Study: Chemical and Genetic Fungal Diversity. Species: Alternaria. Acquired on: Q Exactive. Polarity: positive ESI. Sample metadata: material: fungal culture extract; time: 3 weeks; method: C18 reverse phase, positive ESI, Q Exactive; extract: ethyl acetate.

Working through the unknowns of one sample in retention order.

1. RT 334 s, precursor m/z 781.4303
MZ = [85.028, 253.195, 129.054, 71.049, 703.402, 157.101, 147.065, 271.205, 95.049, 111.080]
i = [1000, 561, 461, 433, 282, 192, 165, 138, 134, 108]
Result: By mass alone: 157.101 C12H13+, 147.065 C6H11O4+, 129.054 C6H9O3+, 111.080 C7H11O+, 95.049 C6H7O+, 85.028 C4H5O2+, 71.049 C4H7O+. No confident formula. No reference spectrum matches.

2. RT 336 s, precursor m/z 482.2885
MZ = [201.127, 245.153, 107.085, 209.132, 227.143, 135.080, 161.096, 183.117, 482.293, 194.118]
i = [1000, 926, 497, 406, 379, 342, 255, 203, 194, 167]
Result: Tentative composition C29H40NO5+. This scan alone may not settle the call. (p = 0.81)

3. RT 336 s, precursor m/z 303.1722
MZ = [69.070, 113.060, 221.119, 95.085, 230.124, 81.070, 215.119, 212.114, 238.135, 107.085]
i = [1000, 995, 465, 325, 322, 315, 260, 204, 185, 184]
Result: By mass alone: 113.060 C6H9O2+, 107.085 C8H11+, 95.085 C7H11+, 81.070 C6H9+, 69.070 C5H9+. No confident formula. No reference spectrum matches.

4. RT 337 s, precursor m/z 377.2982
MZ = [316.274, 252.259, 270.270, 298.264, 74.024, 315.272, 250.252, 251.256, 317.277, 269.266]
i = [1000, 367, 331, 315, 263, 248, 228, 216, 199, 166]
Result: By mass alone: 74.024 C2H4NO2+. No confident formula. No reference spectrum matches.

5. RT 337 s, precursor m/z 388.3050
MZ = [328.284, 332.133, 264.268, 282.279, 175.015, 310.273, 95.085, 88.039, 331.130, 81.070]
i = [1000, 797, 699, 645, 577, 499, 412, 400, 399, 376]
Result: Neutral losses: C2H4O2 to 328.284. Assigned ions: 328.284 C19H38NO3+, 310.273 C19H36NO2+, 282.279 C18H36NO+, 264.268 C18H34N+, 95.085 C7H11+, 88.039 C3H6NO2+. Tentative composition C21H42NO5+. (p = 0.81)

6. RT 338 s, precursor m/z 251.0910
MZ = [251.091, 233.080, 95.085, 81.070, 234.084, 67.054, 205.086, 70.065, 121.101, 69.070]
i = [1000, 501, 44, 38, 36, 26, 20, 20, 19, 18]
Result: Neutral losses: H2O to 233.080. Fragment formulas: 233.080 C13H13O4+, 95.085 C7H11+. Tentatively Citrinin, CC1=C2C(=COC(C)C2C)C(=O)C(C(=O)O)=C1O (C13H14O5, [M+H]+). (p = 0.67).
Possible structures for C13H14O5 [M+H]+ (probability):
  Citrinin, CC1=C2C(=COC(C)C2C)C(=O)C(C(=O)O)=C1O: 67%
  not listed: 33%

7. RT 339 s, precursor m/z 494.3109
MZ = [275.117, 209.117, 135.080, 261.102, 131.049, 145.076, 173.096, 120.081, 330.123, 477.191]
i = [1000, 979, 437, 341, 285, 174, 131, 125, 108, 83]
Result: Tentative composition C27H44NO7+. (p = 0.61).
Possible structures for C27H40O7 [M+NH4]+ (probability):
  CCCCOCCOCC(O)COc1ccc(C(C)(C)c2ccc(OCC(O)CO)cc2)cc1: 14%
  not listed: 86%

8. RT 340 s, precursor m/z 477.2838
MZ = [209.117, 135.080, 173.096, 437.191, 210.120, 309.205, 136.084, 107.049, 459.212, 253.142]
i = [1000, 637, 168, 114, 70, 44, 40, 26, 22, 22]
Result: Assigned ions: 309.205 C18H29O4+, 209.117 C12H17O3+, 173.096 C12H13O+, 135.080 C9H11O+. Likely CCCCOCCOCC(O)COc1ccc(C(C)(C)c2ccc(OCC(O)CO)cc2)cc1 (C27H40O7, [M+H]+). Class: Benzene and substituted derivatives. (p = 0.74).
Possible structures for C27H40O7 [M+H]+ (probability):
  CCCCOCCOCC(O)COc1ccc(C(C)(C)c2ccc(OCC(O)CO)cc2)cc1: 74%
  not listed: 26%

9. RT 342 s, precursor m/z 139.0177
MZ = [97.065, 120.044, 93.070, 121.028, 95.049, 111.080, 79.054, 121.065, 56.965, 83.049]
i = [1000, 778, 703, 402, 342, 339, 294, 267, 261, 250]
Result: Probably not a sample metabolite as such: calcium adduct ion, CaC4H7N2O+. This scan alone may not settle the call. (p = 0.77)

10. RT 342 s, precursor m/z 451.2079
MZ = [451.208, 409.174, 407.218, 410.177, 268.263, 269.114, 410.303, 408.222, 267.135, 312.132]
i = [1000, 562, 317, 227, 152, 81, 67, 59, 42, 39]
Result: Neutral losses: CO2 to 407.218. The ion is C25H32NaO6+. This scan alone may not settle the call.

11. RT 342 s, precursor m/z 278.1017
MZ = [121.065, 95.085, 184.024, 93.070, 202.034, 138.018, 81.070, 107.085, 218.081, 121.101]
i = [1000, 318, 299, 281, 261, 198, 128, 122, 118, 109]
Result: Neutral losses: C2H4O2 to 218.081. Assigned ions: 184.024 C7H6NO5+, 121.065 C8H9O+, 95.085 C7H11+. Likely MCA17-1, CC=CC=CC=CC(O)=C1C(=O)NC(CC(=O)O)C1=O (C14H15NO5, [M+H]+). (p = 0.73).
Possible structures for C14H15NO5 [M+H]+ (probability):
  MCA17-1, CC=CC=CC=CC(O)=C1C(=O)NC(CC(=O)O)C1=O: 73%
  not listed: 27%

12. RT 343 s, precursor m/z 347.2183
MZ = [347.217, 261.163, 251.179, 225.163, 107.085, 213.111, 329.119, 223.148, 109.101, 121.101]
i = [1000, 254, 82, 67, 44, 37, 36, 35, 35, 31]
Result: Likely formula C19H32O4 ([M+Na]+, ion C19H32NaO4+). This ion alone may not settle the call. (p = 0.81)

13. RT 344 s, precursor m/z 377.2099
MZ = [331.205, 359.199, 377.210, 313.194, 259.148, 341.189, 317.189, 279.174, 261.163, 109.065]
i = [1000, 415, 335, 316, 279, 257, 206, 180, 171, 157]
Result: Neutral losses: H2O to 359.199, 2 H2O to 341.189, CH2O2 to 331.205, CH2O2 + H2O to 313.194. Likely formula C25H28O3 ([M+H]+, ion C25H29O3+). (p = 0.81)

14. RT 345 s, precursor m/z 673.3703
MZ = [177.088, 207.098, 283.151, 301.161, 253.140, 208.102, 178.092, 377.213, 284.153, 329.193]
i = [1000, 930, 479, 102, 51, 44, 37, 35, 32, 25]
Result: Candidate ion formulas, none certain: C39H54NaO8+ (91% of fragment height). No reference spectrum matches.

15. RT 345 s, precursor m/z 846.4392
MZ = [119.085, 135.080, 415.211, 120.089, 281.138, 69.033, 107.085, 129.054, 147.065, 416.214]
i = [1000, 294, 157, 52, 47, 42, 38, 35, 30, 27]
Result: [2M+NH4]+ of C24H30O6; a weak lead is Dimethyldibenzylidene sorbitol, Cc1ccc(C2OC3COC(c4ccc(C)c(C)c4)OC3C(C(O)CO)O2)cc1C or something close to it. This ion alone may not settle the call. (p = 0.60)

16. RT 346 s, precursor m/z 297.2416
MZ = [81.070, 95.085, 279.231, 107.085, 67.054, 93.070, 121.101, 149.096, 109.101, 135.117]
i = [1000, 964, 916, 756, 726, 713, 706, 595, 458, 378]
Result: Neutral losses: H2O to 279.231. The ion is C18H33O3+. This scan alone may not settle the call. (p = 0.96)

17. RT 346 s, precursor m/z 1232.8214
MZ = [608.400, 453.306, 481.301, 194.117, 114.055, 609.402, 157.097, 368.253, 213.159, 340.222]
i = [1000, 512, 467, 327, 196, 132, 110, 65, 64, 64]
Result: Likely formula C31H53N5O7 ([2M+NH4]+, ion C62H110N11O14+). This ion alone may not settle the call. (p = 0.92)

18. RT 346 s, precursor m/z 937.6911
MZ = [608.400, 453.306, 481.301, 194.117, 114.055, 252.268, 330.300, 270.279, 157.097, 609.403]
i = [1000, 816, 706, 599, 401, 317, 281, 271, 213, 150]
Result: By mass alone: 157.097 C7H13N2O2+, 114.055 C5H8NO2+. No confident formula. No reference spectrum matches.

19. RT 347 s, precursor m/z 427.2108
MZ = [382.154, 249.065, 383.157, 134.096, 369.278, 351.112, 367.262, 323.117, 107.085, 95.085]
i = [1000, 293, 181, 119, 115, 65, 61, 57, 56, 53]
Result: Tentative composition C25H31O6+. This scan alone may not settle the call. Some main peaks are unassigned, so the spectrum may be mixed.

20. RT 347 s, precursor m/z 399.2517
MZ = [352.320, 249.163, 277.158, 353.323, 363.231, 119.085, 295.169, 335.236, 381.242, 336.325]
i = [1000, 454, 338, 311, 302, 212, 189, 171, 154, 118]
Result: Neutral losses: H2O to 381.242, 2 H2O to 363.231, CH2O2 + H2O to 335.236. Tentative composition C25H35O4+. (p = 0.83).
Possible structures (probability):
  CC(=CC=CC(C)CCC=C(C)CC1OC(=O)C(C)=C1O)CCCc1ccoc1 as [M+H]+: 21%
  Bipolaricin A, CC(=CC1CC(C)C2(CCC3(C)CC4C(C)=CC(=O)C4=C(CO)C(O)CC32)O1)CO as [M+H-H2O]+: 6%
  Bipolaricin D, CC(C)=CC1CC(C)C2(CCC3(C)CC4C(C)=CC(=O)C4C(C(=O)O)=CCC32)O1 as [M+H]+: 4%
  not listed: 69%

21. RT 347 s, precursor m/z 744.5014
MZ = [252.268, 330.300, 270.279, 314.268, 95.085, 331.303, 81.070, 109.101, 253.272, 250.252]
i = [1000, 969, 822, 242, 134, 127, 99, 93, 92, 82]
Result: By mass alone: 109.101 C8H13+, 95.085 C7H11+, 81.070 C6H9+. Candidate ion formulas, none certain: C36H75NO12P+ (85% of fragment height). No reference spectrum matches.

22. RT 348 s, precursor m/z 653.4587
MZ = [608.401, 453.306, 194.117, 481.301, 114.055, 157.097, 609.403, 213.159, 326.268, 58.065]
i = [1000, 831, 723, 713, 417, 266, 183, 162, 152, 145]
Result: Neutral losses: C2H7N to 608.401. Tentative composition C33H61N6O7+. (p = 0.55)

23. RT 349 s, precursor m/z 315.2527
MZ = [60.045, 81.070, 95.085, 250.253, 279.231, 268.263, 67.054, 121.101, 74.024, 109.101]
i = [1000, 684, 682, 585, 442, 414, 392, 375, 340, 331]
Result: Neutral losses: 2 H2O to 279.231. The ion is C18H35O4+. (p = 1.00)

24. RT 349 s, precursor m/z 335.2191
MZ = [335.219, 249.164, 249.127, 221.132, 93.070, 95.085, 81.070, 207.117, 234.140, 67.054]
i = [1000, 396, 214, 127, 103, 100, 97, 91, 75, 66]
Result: The ion is C18H32NaO4+. This scan alone may not settle the call.

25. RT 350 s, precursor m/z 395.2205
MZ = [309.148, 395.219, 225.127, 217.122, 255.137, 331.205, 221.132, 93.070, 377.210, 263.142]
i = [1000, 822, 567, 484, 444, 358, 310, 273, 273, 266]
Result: Neutral losses: H2O to 377.210, CH2O2 + H2O to 331.205. Main product ions: 309.148 C20H21O3+, 225.127 C16H17O+. Tentative composition C25H31O4+. (p = 0.83)

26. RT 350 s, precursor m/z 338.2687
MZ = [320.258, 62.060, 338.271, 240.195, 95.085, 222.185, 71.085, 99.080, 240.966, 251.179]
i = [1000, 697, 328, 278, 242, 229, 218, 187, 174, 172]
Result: Neutral losses: H2O to 320.258. Fragments: 320.258 C20H34NO2+, 62.060 C2H8NO+. Probably NAE 18:3;O, C20H35NO3, as [M+H]+. (p = 0.80)

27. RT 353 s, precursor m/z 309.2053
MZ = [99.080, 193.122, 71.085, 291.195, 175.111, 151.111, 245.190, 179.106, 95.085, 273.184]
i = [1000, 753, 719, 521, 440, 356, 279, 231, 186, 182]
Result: Neutral losses: H2O to 291.195, 2 H2O to 273.184, CH2O2 + H2O to 245.190. Tentatively the lipid FA 18:4;O2 (C18H28O4, [M+H]+). (p = 0.68)

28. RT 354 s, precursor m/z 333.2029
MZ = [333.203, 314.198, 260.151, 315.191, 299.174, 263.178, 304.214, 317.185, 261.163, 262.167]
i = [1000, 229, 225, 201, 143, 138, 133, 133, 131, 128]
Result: Tentative composition C18H30NaO4+. This scan alone may not settle the call.

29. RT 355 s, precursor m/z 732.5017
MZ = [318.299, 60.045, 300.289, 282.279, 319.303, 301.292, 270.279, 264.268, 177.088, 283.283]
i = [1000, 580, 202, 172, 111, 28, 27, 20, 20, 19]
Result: By mass alone: 60.045 C2H6NO+. Candidate ion formulas, none certain: C42H70NO9+ (81% of fragment height). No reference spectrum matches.

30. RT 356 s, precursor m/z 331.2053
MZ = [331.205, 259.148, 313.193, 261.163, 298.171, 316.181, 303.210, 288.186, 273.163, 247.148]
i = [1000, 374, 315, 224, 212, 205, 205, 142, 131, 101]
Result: Neutral losses: CO to 303.210. Tentative composition C24H27O+. (p = 0.63)

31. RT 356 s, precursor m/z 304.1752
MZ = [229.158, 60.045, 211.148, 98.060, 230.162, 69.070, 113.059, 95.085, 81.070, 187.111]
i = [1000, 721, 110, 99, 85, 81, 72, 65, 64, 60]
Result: The ion is C14H26NO6+. This scan alone may not settle the call. Some main peaks are unassigned, so the spectrum may be mixed.

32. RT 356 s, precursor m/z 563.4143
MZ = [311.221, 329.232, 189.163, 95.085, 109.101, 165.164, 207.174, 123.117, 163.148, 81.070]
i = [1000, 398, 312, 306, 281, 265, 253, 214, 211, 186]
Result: Tentative composition C30H59O9+. This ion alone may not settle the call. (p = 0.54)

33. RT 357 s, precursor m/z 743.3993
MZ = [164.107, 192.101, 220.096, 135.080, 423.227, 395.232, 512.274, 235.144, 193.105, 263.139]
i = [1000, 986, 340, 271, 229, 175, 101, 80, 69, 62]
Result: Peaks explained: 423.227 C25H31N2O4+, 395.232 C24H31N2O3+, 220.096 C12H14NO3+, 192.101 C11H14NO2+, 164.107 C10H14NO+, 135.080 C9H11O+. Tentative composition C42H55N4O8+. (p = 0.78)

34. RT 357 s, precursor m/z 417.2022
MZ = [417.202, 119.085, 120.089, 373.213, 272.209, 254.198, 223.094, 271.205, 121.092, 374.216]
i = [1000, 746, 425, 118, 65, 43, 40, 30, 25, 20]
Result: Neutral losses: CO2 to 373.213. Tentative composition C22H34KO5+. This ion alone may not settle the call. (p = 0.56)
